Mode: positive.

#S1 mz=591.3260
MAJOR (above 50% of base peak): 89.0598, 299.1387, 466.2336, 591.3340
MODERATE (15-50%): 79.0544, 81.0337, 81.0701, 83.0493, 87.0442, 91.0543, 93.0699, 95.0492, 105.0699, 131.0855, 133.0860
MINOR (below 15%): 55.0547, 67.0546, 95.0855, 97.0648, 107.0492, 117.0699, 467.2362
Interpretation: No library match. Ranked ion formulas (unconfirmed): C31H47N2O9+ (score 0.28, explains 100%). Fragments with one fitting formula: 117.0699 C9H9+, 107.0492 C7H7O+, 105.0699 C8H9+, 97.0648 C6H9O+, 95.0855 C7H11+, 95.0492 C6H7O+, 93.0699 C7H9+, 91.0543 C7H7+, 89.0598 C4H9O2+, 87.0442 C4H7O2+, 83.0493 C5H7O+, 81.0701 C6H9+, 81.0337 C5H5O+, 79.0544 C6H7+, 67.0546 C5H7+, 55.0547 C4H7+. Often a marker: 91.0543 (benzyl or tropylium), 89.0598 (polyethylene glycol unit); isomers are possible. Elutes at 260 s.

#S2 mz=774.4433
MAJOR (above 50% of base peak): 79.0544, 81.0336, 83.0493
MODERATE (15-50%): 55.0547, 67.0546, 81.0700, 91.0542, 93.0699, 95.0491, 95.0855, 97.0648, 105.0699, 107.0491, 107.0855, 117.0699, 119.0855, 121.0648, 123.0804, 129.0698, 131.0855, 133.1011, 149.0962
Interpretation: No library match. No formula scored well. Fragments with one fitting formula: 149.0962 C10H13O+, 129.0698 C10H9+, 123.0804 C8H11O+, 121.0648 C8H9O+, 119.0855 C9H11+, 117.0699 C9H9+, 107.0855 C8H11+, 107.0491 C7H7O+, 105.0699 C8H9+, 97.0648 C6H9O+, 95.0855 C7H11+, 95.0491 C6H7O+, 93.0699 C7H9+, 91.0542 C7H7+, 83.0493 C5H7O+, 81.0700 C6H9+, 81.0336 C5H5O+, 79.0544 C6H7+, 67.0546 C5H7+, 55.0547 C4H7+. Often a marker: 91.0542 (benzyl or tropylium); isomers are possible. Elutes at 263 s.

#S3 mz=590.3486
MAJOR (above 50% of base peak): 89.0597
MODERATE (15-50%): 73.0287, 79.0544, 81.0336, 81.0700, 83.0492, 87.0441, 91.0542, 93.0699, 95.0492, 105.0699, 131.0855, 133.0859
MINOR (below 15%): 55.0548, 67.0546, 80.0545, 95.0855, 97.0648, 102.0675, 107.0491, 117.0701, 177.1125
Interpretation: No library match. No formula scored well. Fragments with one fitting formula: 117.0701 C9H9+, 107.0491 C7H7O+, 105.0699 C8H9+, 97.0648 C6H9O+, 95.0855 C7H11+, 95.0492 C6H7O+, 93.0699 C7H9+, 91.0542 C7H7+, 89.0597 C4H9O2+, 87.0441 C4H7O2+, 83.0492 C5H7O+, 81.0700 C6H9+, 81.0336 C5H5O+, 79.0544 C6H7+, 73.0287 C3H5O2+, 67.0546 C5H7+, 55.0548 C4H7+. Often a marker: 91.0542 (benzyl or tropylium), 89.0597 (polyethylene glycol unit); isomers are possible. Elutes at 264 s.

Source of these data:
Species: Homo sapiens
Instrument: Q Exactive
Preparation in this study: Swabs extracted with 100% water, 50% or 90% ethanol, or 50% or 90% methanol; C18 reversed-phase UHPLC, Q Exactive, positive mode LC-MS/MS.
Extract: 90% methanol
Method: C18 RP-UHPLC Q Exactive positive
Swab type: S1
Material: feces
Project: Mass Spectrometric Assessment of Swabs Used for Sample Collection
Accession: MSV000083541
